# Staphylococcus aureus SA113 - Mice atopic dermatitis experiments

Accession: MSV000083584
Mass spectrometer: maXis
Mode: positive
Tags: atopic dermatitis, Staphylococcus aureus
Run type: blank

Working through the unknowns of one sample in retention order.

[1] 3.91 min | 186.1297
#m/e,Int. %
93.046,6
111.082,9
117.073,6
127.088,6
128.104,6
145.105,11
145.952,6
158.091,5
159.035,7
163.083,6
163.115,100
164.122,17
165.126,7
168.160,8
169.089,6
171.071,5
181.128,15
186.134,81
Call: Not annotated.

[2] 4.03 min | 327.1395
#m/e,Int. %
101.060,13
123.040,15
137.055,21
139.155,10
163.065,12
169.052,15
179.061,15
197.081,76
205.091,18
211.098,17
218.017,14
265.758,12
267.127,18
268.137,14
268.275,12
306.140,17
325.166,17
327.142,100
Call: Best ion formula, uncertain: C14H24NaO7+. The call may need more than this one scan.

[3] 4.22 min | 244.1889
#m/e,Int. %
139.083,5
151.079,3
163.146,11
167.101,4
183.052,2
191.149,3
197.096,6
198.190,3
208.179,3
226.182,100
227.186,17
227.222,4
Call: Precursor loses H2O to 226.182. Likely formula C13H25NO3 ([M+H]+, ion C13H26NO3+). A better scan would help confirm this. (p = 0.93)

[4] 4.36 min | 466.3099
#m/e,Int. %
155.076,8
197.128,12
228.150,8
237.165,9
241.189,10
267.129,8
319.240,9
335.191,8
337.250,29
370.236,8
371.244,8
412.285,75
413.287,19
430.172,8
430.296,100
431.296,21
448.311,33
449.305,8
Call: Precursor loses 2 H2O to 430.296, 3 H2O to 412.285. Main product ions: 448.311 C26H42NO5+, 430.296 C26H40NO4+, 412.285 C26H38NO3+, 337.250 C24H33O+. Best ion formula, uncertain: C26H44NO6+. Likely class: Steroids and steroid derivatives. (p = 0.86)

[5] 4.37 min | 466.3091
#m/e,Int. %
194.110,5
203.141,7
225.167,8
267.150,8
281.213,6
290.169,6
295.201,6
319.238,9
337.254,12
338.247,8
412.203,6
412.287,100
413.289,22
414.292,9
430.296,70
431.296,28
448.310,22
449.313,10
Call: Fragment formulas: 448.310 C26H42NO5+, 430.296 C26H40NO4+, 412.287 C26H38NO3+. Tentatively glycocholic acid, CC(CCC(=O)NCC(=O)O)C1CCC2C3C(O)CC4CC(O)CCC4(C)C3CC(O)C12C (C26H43NO6, [M+H]+). Likely class: Steroids and steroid derivatives. (p = 0.66).
Chance of each structure for C26H43NO6 [M+H]+: glycocholic acid, CC(CCC(=O)NCC(=O)O)C1CCC2C3C(O)CC4CC(O)CCC4(C)C3CC(O)C12C (66%); CC(CCC(=O)NCC(=O)O)C1CCC2C3(O)CCC4CC(O)CCC4(C)C3CC(O)C12C (4%); none of these (30%)

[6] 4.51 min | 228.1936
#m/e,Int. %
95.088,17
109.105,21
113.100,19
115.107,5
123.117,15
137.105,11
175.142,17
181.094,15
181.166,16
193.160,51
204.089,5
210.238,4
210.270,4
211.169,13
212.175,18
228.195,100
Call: Precursor loses NH3 to 211.169. Fragments: 193.160 C13H21O+, 123.117 C9H15+. Best ion formula, uncertain: C13H26NO2+.

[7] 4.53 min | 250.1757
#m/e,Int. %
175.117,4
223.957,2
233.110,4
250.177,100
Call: Best ion formula, uncertain: C13H25NNaO2+. This ion alone may not settle the call.

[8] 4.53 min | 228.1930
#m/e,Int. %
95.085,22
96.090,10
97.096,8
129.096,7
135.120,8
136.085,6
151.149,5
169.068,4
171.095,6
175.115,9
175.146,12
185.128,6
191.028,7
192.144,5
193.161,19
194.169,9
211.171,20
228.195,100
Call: Main product ions: 211.171 C13H23O2+, 193.161 C13H21O+, 151.149 C11H19+, 95.085 C7H11+. Best ion formula, uncertain: C13H26NO2+.

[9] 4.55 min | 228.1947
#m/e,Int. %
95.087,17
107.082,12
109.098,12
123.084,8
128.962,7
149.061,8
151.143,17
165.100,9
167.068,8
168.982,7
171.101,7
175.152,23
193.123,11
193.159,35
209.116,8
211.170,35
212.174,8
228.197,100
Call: Precursor loses NH3 to 211.170, H2O + NH3 to 193.159. Peaks explained: 211.170 C13H23O2+, 193.159 C13H21O+. The ion is C13H26NO2+.

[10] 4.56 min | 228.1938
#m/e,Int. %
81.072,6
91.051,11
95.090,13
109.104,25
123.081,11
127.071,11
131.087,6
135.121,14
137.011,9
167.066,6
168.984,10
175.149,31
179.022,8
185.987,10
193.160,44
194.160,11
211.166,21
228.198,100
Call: Precursor loses H2O + NH3 to 193.160. The ion is C13H26NO2+.

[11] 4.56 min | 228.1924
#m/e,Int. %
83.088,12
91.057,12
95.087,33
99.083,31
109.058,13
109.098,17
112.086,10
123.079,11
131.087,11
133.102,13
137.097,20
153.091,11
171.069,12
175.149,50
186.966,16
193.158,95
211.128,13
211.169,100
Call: Precursor loses NH3 to 211.169, H2O + NH3 to 193.158. Fragments: 211.169 C13H23O2+, 193.158 C13H21O+, 175.149 C13H19+, 133.102 C10H13+. Likely formula C13H25NO2 ([M+H]+, ion C13H26NO2+). (p = 0.79).
Chance of each structure for C13H25NO2 [M+H]+: 1-(heptan-2-ylamino)cyclopentane-1-carboxylic acid, CCCCCC(C)NC1(C(=O)O)CCCC1 (15%); none of these (85%)

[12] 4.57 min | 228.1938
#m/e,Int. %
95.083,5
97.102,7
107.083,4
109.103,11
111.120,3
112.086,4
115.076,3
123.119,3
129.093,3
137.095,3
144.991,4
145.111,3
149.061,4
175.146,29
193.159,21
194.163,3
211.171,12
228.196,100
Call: Precursor loses H2O + NH3 to 193.159. Fragment formulas: 211.171 C13H23O2+, 193.159 C13H21O+. The ion is C13H26NO2+.

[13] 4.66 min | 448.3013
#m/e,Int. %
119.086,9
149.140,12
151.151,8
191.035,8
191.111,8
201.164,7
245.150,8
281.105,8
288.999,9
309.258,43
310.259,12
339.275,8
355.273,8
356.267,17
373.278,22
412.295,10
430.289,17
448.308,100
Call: Assigned ions: 373.278 C24H37O3+, 309.258 C23H33+, 119.086 C9H11+. Best ion formula, uncertain: C26H42NO5+.

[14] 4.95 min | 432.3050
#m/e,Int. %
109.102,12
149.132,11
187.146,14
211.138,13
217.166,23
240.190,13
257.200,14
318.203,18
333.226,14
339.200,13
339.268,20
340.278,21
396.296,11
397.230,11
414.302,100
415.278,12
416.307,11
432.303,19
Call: The ion is C26H42NO4+. A better scan would help confirm this. (p = 0.94)

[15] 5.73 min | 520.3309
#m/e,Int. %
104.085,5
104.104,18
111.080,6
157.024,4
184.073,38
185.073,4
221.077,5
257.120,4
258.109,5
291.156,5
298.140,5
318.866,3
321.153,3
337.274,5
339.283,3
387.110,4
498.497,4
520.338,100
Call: Likely formula C26H50NO7P ([M+H]+, ion C26H51NO7P+). Likely class: Glycerophospholipids. A better scan would help confirm this. (p = 0.84)

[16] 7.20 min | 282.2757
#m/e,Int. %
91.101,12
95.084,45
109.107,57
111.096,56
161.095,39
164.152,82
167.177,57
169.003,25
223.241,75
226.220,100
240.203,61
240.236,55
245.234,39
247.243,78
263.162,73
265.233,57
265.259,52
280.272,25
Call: Precursor loses H2O + NH3 to 247.243. The ion is C18H36NO+. A better scan would help confirm this.

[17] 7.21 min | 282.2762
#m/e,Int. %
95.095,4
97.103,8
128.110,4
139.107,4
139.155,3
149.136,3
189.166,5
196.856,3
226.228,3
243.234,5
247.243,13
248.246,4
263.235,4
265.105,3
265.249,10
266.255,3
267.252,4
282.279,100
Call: Precursor loses H2O + NH3 to 247.243. A weak lead: FA 18:1 amide, C18H35NO, [M+H]+.

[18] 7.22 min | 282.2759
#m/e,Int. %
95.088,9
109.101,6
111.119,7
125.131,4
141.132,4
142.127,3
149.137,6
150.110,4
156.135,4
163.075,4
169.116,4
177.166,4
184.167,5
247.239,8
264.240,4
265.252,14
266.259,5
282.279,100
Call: Precursor loses NH3 to 265.252, H2O + NH3 to 247.239. Fragment formulas: 265.252 C18H33O+, 109.101 C8H13+. Likely the lipid FA 18:1 amide (C18H35NO, [M+H]+).

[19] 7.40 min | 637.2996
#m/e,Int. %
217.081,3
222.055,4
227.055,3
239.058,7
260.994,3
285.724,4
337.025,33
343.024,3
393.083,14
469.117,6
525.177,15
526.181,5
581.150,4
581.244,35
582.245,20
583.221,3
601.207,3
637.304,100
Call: Precursor loses C4H8 to 581.244. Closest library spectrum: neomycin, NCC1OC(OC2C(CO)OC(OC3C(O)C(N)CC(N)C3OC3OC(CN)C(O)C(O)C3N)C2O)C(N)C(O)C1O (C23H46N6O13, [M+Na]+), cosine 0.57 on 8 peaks; too weak to name it.

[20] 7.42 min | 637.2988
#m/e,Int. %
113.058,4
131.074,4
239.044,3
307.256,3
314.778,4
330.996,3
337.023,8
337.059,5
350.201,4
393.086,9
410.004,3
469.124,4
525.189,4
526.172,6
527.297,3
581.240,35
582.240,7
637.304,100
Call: Precursor loses C4H8 to 581.240. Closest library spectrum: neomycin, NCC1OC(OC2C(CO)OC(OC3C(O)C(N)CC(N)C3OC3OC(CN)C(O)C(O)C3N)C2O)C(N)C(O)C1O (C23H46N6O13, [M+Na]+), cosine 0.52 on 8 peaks; too weak to name it.

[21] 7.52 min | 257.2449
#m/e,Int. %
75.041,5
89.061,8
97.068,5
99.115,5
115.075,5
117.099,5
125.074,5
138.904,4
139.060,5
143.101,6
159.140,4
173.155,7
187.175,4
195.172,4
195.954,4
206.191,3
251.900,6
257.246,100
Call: Assigned ions: 173.155 C10H21O2+, 99.115 C7H15+. Likely formula C16H32O2 ([M+H]+, ion C16H33O2+).

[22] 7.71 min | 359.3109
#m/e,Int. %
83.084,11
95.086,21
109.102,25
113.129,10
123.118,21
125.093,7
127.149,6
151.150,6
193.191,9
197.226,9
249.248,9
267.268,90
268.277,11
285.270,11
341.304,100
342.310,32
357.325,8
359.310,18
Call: Precursor loses H2O to 341.304. Main product ions: 341.304 C21H41O3+, 267.268 C18H35O+, 123.118 C9H15+, 109.102 C8H13+. Likely the lipid MG 18:0 (C21H42O4, [M+H]+). (p = 0.72)

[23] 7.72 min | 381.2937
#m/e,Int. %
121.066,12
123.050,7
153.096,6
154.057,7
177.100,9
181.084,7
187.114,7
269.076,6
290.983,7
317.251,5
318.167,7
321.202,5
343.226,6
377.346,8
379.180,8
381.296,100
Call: The ion is C21H42NaO4+. This ion alone may not settle the call.

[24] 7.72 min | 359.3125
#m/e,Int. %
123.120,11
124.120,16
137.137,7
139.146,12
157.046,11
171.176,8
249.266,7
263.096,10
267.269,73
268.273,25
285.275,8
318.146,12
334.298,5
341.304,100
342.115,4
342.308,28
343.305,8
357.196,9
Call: Precursor loses H2O to 341.304. A weak lead: MG 18:0, C21H42O4, [M+H]+. A better scan would help confirm this. (p = 0.60)

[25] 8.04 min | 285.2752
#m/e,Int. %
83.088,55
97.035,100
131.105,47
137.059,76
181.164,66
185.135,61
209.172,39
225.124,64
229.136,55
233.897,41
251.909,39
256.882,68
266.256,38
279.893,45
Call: Best ion formula, uncertain: C18H37O2+. A better scan would help confirm this.
